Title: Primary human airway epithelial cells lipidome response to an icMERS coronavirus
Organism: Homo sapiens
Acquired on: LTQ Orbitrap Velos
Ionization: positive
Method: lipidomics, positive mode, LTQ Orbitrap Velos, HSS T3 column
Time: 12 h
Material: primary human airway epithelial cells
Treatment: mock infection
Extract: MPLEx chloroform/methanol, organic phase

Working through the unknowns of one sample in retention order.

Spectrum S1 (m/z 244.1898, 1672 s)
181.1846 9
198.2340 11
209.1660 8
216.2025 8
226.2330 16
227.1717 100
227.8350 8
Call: The ion is C13H26NO3+. This scan alone may not settle the call. Much of the strong signal is not assigned to this ion.

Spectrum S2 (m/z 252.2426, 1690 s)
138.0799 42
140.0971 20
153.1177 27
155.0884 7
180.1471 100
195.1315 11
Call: The ion is C15H30N3+. This scan alone may not settle the call. Much of the strong signal is not assigned to this ion.

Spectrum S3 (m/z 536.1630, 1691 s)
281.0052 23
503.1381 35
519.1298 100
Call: Likely siloxane background ion. This scan alone may not settle the call.

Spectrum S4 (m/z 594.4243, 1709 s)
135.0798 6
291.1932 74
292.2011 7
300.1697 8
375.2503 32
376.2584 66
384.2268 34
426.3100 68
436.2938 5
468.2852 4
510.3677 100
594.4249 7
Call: Candidate ion formulas, none certain: C36H56N3O4+ (score 0.36, explains 100%). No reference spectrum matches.

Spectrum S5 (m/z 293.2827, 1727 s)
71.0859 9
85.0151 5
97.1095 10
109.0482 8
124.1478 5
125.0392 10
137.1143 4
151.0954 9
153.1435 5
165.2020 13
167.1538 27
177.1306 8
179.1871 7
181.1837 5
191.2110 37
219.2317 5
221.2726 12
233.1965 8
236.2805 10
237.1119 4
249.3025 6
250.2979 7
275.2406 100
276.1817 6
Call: The ion is C20H37O+. This scan alone may not settle the call. Much of the strong signal is not assigned to this ion.

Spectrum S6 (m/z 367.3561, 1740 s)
95.1315 6
109.0669 8
123.0845 14
137.1111 6
165.1752 11
167.1657 4
191.1668 7
193.2241 6
207.1824 11
233.2215 7
307.1935 9
309.2578 11
323.2973 5
349.3462 100 C24H45O+
350.2899 4
367.3524 9 C24H47O2+ (precursor)
Call: Likely the lipid FA 24:1 (C24H46O2, [M+H]+).

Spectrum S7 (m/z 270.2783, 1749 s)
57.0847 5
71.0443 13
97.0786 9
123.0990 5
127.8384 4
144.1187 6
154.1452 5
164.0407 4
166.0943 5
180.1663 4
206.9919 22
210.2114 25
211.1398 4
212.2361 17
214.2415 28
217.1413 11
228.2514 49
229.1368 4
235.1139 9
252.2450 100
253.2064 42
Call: Best ion formula, uncertain: C17H36NO+.

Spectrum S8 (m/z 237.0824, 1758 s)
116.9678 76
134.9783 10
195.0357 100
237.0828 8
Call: Reads as calcium adduct ion (CaC8H21O3S+).

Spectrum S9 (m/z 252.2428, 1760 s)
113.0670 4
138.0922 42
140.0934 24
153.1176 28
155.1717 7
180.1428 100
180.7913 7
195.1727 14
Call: The ion is C15H30N3+. This scan alone may not settle the call. Much of the strong signal is not assigned to this ion.

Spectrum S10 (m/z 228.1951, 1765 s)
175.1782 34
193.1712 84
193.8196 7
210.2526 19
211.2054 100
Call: The ion is C13H26NO2+. This scan alone may not settle the call. Much of the strong signal is not assigned to this ion.

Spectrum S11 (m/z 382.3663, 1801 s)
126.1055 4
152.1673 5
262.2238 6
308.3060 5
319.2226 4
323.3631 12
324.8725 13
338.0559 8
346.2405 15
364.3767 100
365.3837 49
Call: Best ion formula, uncertain: C24H48NO2+. This scan alone may not settle the call.

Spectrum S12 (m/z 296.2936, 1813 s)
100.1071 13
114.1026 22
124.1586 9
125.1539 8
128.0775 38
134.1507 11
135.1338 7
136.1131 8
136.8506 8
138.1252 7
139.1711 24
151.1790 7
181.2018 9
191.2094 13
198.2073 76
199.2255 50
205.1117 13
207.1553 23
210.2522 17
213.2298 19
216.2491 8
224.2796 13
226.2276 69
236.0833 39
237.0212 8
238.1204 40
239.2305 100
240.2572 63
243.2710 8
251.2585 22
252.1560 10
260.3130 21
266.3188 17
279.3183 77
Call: Best ion formula, uncertain: C19H38NO+. Much of the strong signal is not assigned to this ion.

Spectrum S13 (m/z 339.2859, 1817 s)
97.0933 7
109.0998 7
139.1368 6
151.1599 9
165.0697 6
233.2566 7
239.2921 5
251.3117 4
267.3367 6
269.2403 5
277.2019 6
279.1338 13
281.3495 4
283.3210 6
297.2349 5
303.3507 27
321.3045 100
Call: Best ion formula, uncertain: C19H40NaO3+. Another ion of the same compound would help confirm this. Much of the strong signal is not assigned to this ion.

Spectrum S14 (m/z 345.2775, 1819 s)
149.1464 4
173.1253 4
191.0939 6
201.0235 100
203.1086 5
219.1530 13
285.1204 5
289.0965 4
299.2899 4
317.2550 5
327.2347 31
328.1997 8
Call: The ion is C23H37O2+. This scan alone may not settle the call. Much of the strong signal is not assigned to this ion.

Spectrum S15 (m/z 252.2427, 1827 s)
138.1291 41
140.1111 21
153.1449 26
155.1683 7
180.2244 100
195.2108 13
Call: The ion is C15H30N3+. This scan alone may not settle the call. Much of the strong signal is not assigned to this ion.

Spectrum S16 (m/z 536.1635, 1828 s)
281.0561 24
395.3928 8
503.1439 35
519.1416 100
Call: Likely siloxane background ion. This scan alone may not settle the call.
